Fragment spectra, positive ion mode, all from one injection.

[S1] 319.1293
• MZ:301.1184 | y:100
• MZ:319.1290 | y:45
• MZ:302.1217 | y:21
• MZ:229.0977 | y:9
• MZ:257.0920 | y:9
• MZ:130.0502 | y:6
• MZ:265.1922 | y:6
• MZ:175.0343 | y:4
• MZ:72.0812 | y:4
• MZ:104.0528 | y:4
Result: Best ion formula, uncertain: C16H19N2O5+. Estimated probability 0.81. It comes off at 1.5 min.
Peak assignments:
- 319.1290 precursor
- 301.1184 C16H17N2O4+ (loss of H2O)
- 257.0920 C14H13N2O3+ (loss of C2H6O2)
- 229.0977 C13H13N2O2+ (loss of C3H6O3)
- 175.0343 C5H7N2O5+
- 130.0502 C5H8NO3+
- 72.0812 C4H10N+
Structure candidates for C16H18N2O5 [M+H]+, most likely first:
- OCc1cc2c([nH]c3ccccc32)c(C(O)C(O)C(O)CO)n1, p=0.07
- 1-(1H-perimidin-2-yl)pentane-1,2,3,4,5-pentol, OCC(O)C(O)C(O)C(O)C1=Nc2cccc3cccc(c23)N1, p=0.05
- other, p=0.88

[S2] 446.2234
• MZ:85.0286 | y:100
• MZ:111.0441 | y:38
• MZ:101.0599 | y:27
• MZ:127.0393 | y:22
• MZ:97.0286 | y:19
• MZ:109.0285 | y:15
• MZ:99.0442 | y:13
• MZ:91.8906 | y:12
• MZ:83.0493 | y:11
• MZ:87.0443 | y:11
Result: Candidate ion formulas, none certain: C17H36NO12+ (score 0.57, explains 74%). Assuming C17H36NO12+: fragments: 127.0393 C6H7O3+, 111.0441 C6H7O2+, 109.0285 C6H5O2+, 101.0599 C5H9O2+, 99.0442 C5H7O2+, 97.0286 C5H5O2+, 87.0443 C4H7O2+, 85.0286 C4H5O2+, 83.0493 C5H7O+. It comes off at 1.6 min.

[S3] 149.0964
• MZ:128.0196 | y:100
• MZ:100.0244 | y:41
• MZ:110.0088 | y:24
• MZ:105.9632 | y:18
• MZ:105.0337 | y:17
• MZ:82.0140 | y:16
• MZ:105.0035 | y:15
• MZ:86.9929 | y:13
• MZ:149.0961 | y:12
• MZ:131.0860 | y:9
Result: Best ion formula, uncertain: C10H13O+. Much of the strong signal is not assigned to this ion. It comes off at 1.7 min.

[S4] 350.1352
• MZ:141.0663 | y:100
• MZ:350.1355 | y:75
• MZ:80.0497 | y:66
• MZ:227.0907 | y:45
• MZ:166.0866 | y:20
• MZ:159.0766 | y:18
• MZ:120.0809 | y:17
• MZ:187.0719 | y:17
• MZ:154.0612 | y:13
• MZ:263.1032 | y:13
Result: Candidate ion formulas, none certain: C16H20N3O6+ (score 0.84, explains 91%). If right, neutral C16H19N3O6, [M+H]+. Assuming C16H20N3O6+: fragment formulas: 263.1032 C13H15N2O4+, 187.0719 C7H11N2O4+, 166.0866 C9H12NO2+, 159.0766 C6H11N2O3+, 154.0612 C6H8N3O2+, 141.0663 C6H9N2O2+, 120.0809 C8H10N+, 80.0497 C5H6N+. It comes off at 1.7 min.

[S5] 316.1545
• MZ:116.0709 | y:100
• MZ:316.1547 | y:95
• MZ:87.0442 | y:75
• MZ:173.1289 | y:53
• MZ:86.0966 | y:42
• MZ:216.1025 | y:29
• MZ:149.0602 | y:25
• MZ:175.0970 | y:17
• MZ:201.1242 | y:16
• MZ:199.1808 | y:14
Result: Ion formula C18H22NO4+; adduct and structure open. This scan alone may not settle the call. Estimated probability 0.92. It comes off at 1.8 min.
Peak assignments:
- 316.1547 precursor
- 216.1025 C13H14NO2+
- 175.0970 C8H15O4+
- 149.0602 C9H9O2+
- 116.0709 C5H10NO2+
- 87.0442 C4H7O2+
- 86.0966 C5H12N+

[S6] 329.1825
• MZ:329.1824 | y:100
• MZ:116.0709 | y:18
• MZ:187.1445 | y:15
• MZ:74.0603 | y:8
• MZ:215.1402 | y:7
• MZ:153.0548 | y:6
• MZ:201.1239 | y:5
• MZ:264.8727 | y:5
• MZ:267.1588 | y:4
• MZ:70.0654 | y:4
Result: Best ion formula, uncertain: C14H25N4O5+. This scan alone may not settle the call. Estimated probability 0.71. It comes off at 1.8 min.
Peak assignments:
- 329.1824 precursor
- 267.1588 C13H21N3O3+•
- 215.1402 C10H19N2O3+
- 201.1239 C9H17N2O3+
- 187.1445 C9H19N2O2+
- 153.0548 C8H9O3+
- 116.0709 C5H10NO2+
- 74.0603 C3H8NO+
- 70.0654 C4H8N+
Structure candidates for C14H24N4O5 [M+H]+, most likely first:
- CC(N)C(=O)NC(C)C(=O)NC(C)C(=O)N1CCCC1C(=O)O, p=0.22
- Asn-Val-Pro, CC(C)C(NC(=O)C(N)CC(N)=O)C(=O)N1CCCC1C(=O)O, p=0.05
- other, p=0.73

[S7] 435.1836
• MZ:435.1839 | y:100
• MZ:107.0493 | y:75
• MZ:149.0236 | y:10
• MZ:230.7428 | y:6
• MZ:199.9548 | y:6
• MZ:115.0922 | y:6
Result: [M+H]+ of C23H30O6S; best candidate, uncertain: Luseogliflozin, CCOc1ccc(Cc2cc(C3SC(CO)C(O)C(O)C3O)c(OC)cc2C)cc1. Estimated probability 0.65. It comes off at 1.9 min.
Peak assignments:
- 435.1839 precursor
- 149.0236 C8H5O3+
- 107.0493 C7H7O+
Structure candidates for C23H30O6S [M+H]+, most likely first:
- Luseogliflozin, CCOc1ccc(Cc2cc(C3SC(CO)C(O)C(O)C3O)c(OC)cc2C)cc1, p=0.65
- other, p=0.35

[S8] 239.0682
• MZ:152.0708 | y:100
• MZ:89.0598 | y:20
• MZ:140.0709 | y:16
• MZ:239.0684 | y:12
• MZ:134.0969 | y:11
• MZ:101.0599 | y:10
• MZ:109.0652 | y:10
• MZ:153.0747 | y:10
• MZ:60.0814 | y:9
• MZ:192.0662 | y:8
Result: Ion formula C10H16KO4+; adduct and structure open. This ion alone may not settle the call. It comes off at 1.9 min.

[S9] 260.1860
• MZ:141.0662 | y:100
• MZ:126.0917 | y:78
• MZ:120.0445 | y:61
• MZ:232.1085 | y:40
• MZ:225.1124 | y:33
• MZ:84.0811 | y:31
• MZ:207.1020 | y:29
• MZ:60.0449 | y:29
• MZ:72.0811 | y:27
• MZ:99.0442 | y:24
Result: Ion formula C13H26NO4+; adduct and structure open. This scan alone may not settle the call. Estimated probability 0.96. It comes off at 1.9 min.
Peak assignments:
- 126.0917 C7H12NO+
- 120.0445 C7H6NO+
- 99.0442 C5H7O2+
- 84.0811 C5H10N+
- 72.0811 C4H10N+
- 60.0449 C2H6NO+

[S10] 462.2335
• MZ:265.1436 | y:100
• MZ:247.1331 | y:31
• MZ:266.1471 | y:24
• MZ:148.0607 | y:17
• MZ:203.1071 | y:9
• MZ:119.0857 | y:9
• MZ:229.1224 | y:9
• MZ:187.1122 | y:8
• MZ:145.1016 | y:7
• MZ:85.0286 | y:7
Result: C21H36NO10+; most likely C21H32O10 as [M+NH4]+. No structure assigned. Estimated probability 0.88. It comes off at 1.9 min.
Peak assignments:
- 265.1436 C15H21O4+
- 247.1331 C15H19O3+
- 229.1224 C15H17O2+
- 203.1071 C13H15O2+
- 187.1122 C13H15O+
- 145.1016 C11H13+
- 119.0857 C9H11+
- 85.0286 C4H5O2+
Structure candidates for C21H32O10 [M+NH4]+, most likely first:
- dihydrophaseic acid 4-O-glucoside, CC(C=CC1(O)C2(C)COC1(C)CC(OC1OC(CO)C(O)C(O)C1O)C2)=CC(=O)O, p=0.40
- CC1C2(OC3OC(CO)C(O)C(O)C3O)CC34CC(=O)OC3(CC(O)C4C)C1(C)CO2, p=0.11
- other, p=0.49

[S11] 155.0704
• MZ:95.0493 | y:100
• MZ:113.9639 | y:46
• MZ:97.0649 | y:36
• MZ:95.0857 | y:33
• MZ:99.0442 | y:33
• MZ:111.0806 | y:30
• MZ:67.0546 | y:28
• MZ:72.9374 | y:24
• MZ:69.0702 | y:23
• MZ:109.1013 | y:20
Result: C8H11O3+; most likely C8H10O3 as [M+H]+. No structure assigned. Estimated probability 0.72. It comes off at 1.9 min.
Peak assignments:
- 111.0806 C7H11O+ (loss of CO2)
- 99.0442 C5H7O2+ (loss of C3H4O)
- 97.0649 C6H9O+ (loss of C2H2O2)
- 95.0493 C6H7O+ (loss of C2H4O2)
- 69.0702 C5H9+ (loss of C3H2O3)
- 67.0546 C5H7+ (loss of C3H4O3)

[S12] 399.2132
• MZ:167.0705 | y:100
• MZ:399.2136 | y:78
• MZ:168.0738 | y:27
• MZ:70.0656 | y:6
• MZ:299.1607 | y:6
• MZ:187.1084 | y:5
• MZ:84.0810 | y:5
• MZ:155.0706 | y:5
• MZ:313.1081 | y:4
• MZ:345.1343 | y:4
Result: Fragments with one fitting formula: 70.0656 C4H8N+. Candidate ion formulas, none certain: C19H31N2O7+ (score 0.48, explains 81%). It comes off at 2.0 min.

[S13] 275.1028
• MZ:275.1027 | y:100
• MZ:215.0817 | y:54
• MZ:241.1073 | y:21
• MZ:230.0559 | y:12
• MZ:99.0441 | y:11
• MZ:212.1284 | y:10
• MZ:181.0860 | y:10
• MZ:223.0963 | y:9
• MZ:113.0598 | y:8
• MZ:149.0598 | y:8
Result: Best ion formula, uncertain: C14H15N2O4+. This spectrum alone may not be enough to confirm it. Estimated probability 0.64. It comes off at 2.0 min.
Peak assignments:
- 275.1027 precursor
- 215.0817 C12H11N2O2+ (loss of C2H4O2)
- 181.0860 C10H13O3+ (loss of C4H2N2O)
- 149.0598 C9H9O2+
- 113.0598 C6H9O2+
- 99.0441 C5H7O2+

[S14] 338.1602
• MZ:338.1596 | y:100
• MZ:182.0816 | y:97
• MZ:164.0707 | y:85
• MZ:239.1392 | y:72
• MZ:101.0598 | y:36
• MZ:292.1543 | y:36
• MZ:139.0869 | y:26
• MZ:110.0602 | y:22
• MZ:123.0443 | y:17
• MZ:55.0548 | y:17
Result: C17H24NO6+; most likely C17H23NO6 as [M+H]+. No structure assigned. Estimated probability 0.82. It comes off at 2.1 min.
Peak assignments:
- 338.1596 precursor
- 292.1543 C16H22NO4+ (loss of CH2O2)
- 182.0816 C9H12NO3+
- 164.0707 C9H10NO2+
- 123.0443 C7H7O2+
- 110.0602 C6H8NO+
- 101.0598 C5H9O2+
- 55.0548 C4H7+

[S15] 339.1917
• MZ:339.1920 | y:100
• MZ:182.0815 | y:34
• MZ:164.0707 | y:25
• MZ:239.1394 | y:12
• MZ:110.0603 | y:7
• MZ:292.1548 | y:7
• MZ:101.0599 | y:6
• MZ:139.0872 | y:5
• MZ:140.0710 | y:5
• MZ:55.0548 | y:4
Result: Best ion formula, uncertain: C17H27N2O5+. This scan alone may not settle the call. Estimated probability 0.77. It comes off at 2.1 min.
Peak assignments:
- 339.1920 precursor
- 292.1548 C16H22NO4+ (loss of CH5NO)
- 239.1394 C12H19N2O3+
- 182.0815 C9H12NO3+
- 164.0707 C9H10NO2+
- 140.0710 C7H10NO2+
- 139.0872 C7H11N2O+
- 110.0603 C6H8NO+
- 101.0599 C5H9O2+
- 55.0548 C4H7+

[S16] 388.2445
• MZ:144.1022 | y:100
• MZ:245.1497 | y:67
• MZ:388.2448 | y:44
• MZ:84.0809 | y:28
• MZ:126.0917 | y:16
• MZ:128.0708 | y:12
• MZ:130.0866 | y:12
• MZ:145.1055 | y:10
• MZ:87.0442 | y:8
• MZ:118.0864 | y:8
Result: Best ion formula, uncertain: C18H34N3O6+. This spectrum alone may not be enough to confirm it. Estimated probability 0.58. It comes off at 2.1 min.
Peak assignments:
- 388.2448 precursor
- 245.1497 C11H21N2O4+
- 144.1022 C7H14NO2+
- 130.0866 C6H12NO2+
- 128.0708 C6H10NO2+
- 126.0917 C7H12NO+
- 118.0864 C5H12NO2+
- 87.0442 C4H7O2+
- 84.0809 C5H10N+

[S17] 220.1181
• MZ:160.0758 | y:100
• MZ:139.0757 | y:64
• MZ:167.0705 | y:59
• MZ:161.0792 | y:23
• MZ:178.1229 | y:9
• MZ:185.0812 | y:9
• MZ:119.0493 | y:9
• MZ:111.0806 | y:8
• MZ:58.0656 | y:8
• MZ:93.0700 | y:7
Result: C9H18NO5+; most likely C9H14O5 as [M+NH4]+. No structure assigned. Much of the strong signal is not assigned to this ion. It comes off at 2.1 min.

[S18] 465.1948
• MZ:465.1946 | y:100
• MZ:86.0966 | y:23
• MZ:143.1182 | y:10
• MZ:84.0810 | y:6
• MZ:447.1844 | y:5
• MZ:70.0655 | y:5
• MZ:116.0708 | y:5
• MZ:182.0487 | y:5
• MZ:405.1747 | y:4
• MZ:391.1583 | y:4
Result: Precursor loses H2O to 447.1844, C2H4O2 to 405.1747. Fragments with one fitting formula: 143.1182 C7H15N2O+, 116.0708 C5H10NO2+, 86.0966 C5H12N+, 84.0810 C5H10N+, 70.0655 C4H8N+. It comes off at 2.2 min.

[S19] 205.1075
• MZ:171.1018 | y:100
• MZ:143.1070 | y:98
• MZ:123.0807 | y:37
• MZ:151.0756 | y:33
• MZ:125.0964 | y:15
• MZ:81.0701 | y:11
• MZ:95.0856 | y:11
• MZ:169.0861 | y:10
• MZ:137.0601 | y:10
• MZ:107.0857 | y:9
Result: C9H17O5+; most likely C9H16O5 as [M+H]+. No structure assigned. Estimated probability 0.96. It comes off at 2.3 min.
Peak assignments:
- 169.0861 C9H13O3+ (loss of 2 H2O)
- 151.0756 C9H11O2+ (loss of 3 H2O)
- 143.1070 C8H15O2+ (loss of CH2O3)
- 137.0601 C8H9O2+ (loss of CH8O3)
- 125.0964 C8H13O+ (loss of CH4O4)
- 123.0807 C8H11O+ (loss of CH6O4)
- 107.0857 C8H11+ (loss of CH6O5)
- 95.0856 C7H11+
- 81.0701 C6H9+

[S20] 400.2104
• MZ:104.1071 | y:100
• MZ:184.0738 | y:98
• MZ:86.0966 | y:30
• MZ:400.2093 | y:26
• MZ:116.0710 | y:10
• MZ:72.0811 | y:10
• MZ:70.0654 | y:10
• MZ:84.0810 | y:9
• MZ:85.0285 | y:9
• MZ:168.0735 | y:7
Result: C16H35NO8P+; most likely C16H34NO8P as [M+H]+. No structure assigned. Class: Glycerophospholipids. Estimated probability 0.88. It comes off at 2.3 min.
Peak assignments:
- 400.2093 precursor
- 184.0738 C5H15NO4P+
- 116.0710 C5H10NO2+
- 104.1071 C5H14NO+
- 86.0966 C5H12N+
- 85.0285 C4H5O2+
- 84.0810 C5H10N+
- 72.0811 C4H10N+
- 70.0654 C4H8N+

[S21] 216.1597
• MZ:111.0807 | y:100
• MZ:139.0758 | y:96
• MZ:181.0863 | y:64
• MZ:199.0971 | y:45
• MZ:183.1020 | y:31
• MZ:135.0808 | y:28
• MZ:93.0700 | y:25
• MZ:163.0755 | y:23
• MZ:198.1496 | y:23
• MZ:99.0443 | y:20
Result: C11H22NO3+; most likely C11H21NO3 as [M+H]+. No structure assigned. Estimated probability 0.72. It comes off at 2.4 min.
Peak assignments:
- 198.1496 C11H20NO2+ (loss of H2O)
- 139.0758 C8H11O2+ (loss of C3H11NO)
- 135.0808 C9H11O+ (loss of C2H11NO2)
- 111.0807 C7H11O+
- 99.0443 C5H7O2+
- 93.0700 C7H9+

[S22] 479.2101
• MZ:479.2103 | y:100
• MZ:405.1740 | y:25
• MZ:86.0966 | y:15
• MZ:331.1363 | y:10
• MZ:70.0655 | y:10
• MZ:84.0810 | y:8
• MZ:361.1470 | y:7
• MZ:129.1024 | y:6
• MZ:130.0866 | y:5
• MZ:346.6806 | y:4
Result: Fragments with one fitting formula: 130.0866 C6H12NO2+, 129.1024 C6H13N2O+, 86.0966 C5H12N+, 84.0810 C5H10N+, 70.0655 C4H8N+. It comes off at 2.4 min.

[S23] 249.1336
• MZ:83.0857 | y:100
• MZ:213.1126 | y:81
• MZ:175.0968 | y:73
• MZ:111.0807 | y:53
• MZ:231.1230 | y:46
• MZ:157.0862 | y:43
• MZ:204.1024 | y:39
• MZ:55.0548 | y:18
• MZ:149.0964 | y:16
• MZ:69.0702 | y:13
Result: Tentatively the lipid MG 8:1;O2 (C11H20O6, [M+H]+). Estimated probability 0.56. It comes off at 2.6 min.
Peak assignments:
- 231.1230 C11H19O5+ (loss of H2O)
- 213.1126 C11H17O4+ (loss of 2 H2O)
- 175.0968 C8H15O4+ (loss of C3H6O2)
- 157.0862 C8H13O3+ (loss of C3H8O3)
- 149.0964 C10H13O+
- 111.0807 C7H11O+
- 83.0857 C6H11+
- 69.0702 C5H9+
- 55.0548 C4H7+

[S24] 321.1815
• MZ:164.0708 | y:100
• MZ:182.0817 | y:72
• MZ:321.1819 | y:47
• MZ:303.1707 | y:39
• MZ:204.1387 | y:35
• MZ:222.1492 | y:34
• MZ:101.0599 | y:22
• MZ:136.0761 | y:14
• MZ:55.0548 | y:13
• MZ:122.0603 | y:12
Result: Best ion formula, uncertain: C17H25N2O4+. This scan alone may not settle the call. Estimated probability 0.74. It comes off at 2.7 min.
Peak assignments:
- 321.1819 precursor
- 303.1707 C17H23N2O3+ (loss of H2O)
- 222.1492 C13H20NO2+ (loss of C4H5NO2)
- 204.1387 C13H18NO+
- 182.0817 C9H12NO3+
- 164.0708 C9H10NO2+
- 136.0761 C8H10NO+
- 122.0603 C7H8NO+
- 101.0599 C5H9O2+
- 55.0548 C4H7+

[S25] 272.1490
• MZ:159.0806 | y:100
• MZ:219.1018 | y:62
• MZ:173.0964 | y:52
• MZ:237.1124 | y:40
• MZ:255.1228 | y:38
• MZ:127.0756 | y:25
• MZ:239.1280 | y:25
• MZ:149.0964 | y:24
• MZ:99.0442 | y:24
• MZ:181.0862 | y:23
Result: C13H22NO5+; most likely C13H18O5 as [M+NH4]+. No structure assigned. Estimated probability 0.77. It comes off at 2.7 min.
Peak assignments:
- 255.1228 C13H19O5+ (loss of NH3)
- 237.1124 C13H17O4+ (loss of H2O + NH3)
- 219.1018 C13H15O3+ (loss of 2 H2O + NH3)
- 181.0862 C10H13O3+ (loss of C3H9NO2)
- 173.0964 C12H13O+ (loss of CH9NO4)
- 159.0806 C11H11O+
- 149.0964 C10H13O+
- 127.0756 C7H11O2+
- 99.0442 C5H7O2+

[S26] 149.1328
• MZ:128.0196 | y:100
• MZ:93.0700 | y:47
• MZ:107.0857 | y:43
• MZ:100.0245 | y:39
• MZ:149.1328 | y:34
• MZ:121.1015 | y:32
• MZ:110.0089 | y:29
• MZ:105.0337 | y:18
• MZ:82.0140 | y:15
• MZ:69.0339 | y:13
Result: Ion formula C11H17+; adduct and structure open. Much of the strong signal is not assigned to this ion. It comes off at 2.9 min.

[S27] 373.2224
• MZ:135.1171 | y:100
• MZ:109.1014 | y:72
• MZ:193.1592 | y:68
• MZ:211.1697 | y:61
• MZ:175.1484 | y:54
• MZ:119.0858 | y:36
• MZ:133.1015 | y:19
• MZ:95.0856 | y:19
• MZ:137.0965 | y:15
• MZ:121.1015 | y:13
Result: C19H33O7+; most likely C19H32O7 as [M+H]+. No structure assigned. Class: Fatty Acyls. Estimated probability 0.98. It comes off at 3.0 min.
Peak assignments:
- 211.1697 C13H23O2+
- 193.1592 C13H21O+
- 175.1484 C13H19+
- 137.0965 C9H13O+
- 135.1171 C10H15+
- 133.1015 C10H13+
- 121.1015 C9H13+
- 119.0858 C9H11+
- 109.1014 C8H13+
- 95.0856 C7H11+
Structure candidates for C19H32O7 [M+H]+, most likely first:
- CC1=CC(=O)CC(C)(C)C1CCC(C)OC1OC(CO)C(O)C(O)C1O, p=0.12
- other, p=0.88

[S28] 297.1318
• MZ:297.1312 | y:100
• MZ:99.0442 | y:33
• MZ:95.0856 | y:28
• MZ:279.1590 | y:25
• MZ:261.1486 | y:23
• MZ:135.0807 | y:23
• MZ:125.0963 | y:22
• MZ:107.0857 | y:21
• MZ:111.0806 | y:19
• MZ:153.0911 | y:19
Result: Best ion formula, uncertain: C13H22NaO6+. This ion alone may not settle the call. Estimated probability 0.54. It comes off at 3.1 min.
Peak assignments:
- 297.1312 precursor
- 153.0911 C9H13O2+
- 135.0807 C9H11O+
- 125.0963 C8H13O+
- 111.0806 C7H11O+
- 107.0857 C8H11+
- 99.0442 C5H7O2+
- 95.0856 C7H11+

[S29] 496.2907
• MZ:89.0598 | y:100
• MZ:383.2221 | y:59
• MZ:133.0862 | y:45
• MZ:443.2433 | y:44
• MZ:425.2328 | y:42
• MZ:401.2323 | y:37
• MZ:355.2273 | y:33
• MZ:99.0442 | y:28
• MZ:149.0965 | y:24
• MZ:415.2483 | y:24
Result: Best ion formula, uncertain: C26H42NO8+. Estimated probability 0.59. It comes off at 3.1 min.
Peak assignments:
- 443.2433 C26H35O6+ (loss of 2 H2O + NH3)
- 425.2328 C26H33O5+ (loss of H9NO3)
- 415.2483 C25H35O5+ (loss of CH7NO3)
- 401.2323 C24H33O5+ (loss of C2H9NO3)
- 383.2221 C24H31O4+
- 355.2273 C23H31O3+
- 149.0965 C10H13O+
- 133.0862 C6H13O3+
- 99.0442 C5H7O2+
- 89.0598 C4H9O2+

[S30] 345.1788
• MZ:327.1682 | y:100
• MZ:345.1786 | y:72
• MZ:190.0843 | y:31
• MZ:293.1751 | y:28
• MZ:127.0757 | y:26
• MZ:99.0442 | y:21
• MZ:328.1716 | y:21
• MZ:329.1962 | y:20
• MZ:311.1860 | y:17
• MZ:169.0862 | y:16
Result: Precursor loses H2O to 327.1682. Fragments with one fitting formula: 127.0757 C7H11O2+, 99.0442 C5H7O2+. Candidate ion formulas, none certain: C17H26N2NaO4+ (score 0.26, explains 81%). It comes off at 3.2 min.

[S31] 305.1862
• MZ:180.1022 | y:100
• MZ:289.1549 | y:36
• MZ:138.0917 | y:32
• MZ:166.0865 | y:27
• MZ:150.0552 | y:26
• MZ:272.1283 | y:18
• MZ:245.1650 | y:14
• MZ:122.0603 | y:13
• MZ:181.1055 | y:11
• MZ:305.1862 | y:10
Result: C17H25N2O3+; most likely C17H24N2O3 as [M+H]+. No structure assigned. Estimated probability 0.78. It comes off at 3.2 min.
Peak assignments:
- 305.1862 precursor
- 289.1549 C16H21N2O3+ (loss of CH4)
- 245.1650 C15H21N2O+ (loss of C2H4O2)
- 180.1022 C10H14NO2+
- 166.0865 C9H12NO2+
- 150.0552 C8H8NO2+
- 138.0917 C8H12NO+
- 122.0603 C7H8NO+

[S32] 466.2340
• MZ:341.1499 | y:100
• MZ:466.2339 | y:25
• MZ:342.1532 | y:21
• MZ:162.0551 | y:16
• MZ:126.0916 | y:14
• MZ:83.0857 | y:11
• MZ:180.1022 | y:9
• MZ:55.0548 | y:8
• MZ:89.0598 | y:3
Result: Best ion formula, uncertain: C26H32N3O5+. Estimated probability 0.51. It comes off at 3.3 min.
Peak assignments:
- 466.2339 precursor
- 341.1499 C19H21N2O4+
- 180.1022 C10H14NO2+
- 162.0551 C9H8NO2+
- 126.0916 C7H12NO+
- 83.0857 C6H11+
- 55.0548 C4H7+

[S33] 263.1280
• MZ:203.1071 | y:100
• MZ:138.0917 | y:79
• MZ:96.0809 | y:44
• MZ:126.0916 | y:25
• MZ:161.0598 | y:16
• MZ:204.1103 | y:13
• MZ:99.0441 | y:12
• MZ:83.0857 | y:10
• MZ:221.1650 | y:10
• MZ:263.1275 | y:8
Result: Best ion formula, uncertain: C15H19O4+. This ion alone may not settle the call. Much of the strong signal is not assigned to this ion. It comes off at 3.4 min.

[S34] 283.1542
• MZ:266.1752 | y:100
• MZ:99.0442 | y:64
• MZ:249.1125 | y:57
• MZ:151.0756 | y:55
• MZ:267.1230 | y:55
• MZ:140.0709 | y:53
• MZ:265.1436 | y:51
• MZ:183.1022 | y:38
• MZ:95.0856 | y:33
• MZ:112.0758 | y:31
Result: C15H23O5+; most likely C15H22O5 as [M+H]+. No structure assigned. Estimated probability 0.79. It comes off at 3.4 min.
Peak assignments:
- 267.1230 C14H19O5+ (loss of CH4)
- 265.1436 C15H21O4+ (loss of H2O)
- 249.1125 C14H17O4+ (loss of CH6O)
- 183.1022 C10H15O3+
- 151.0756 C9H11O2+
- 99.0442 C5H7O2+
- 95.0856 C7H11+

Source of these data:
Organism or sample type: Homo sapiens
Mass spectrometer: Q Exactive
Study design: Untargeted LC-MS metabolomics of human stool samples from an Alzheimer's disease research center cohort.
Sample: material: stool
Title: U19 Stanford ADRC Samples
Tags: metabolomics, stool samples
Accession: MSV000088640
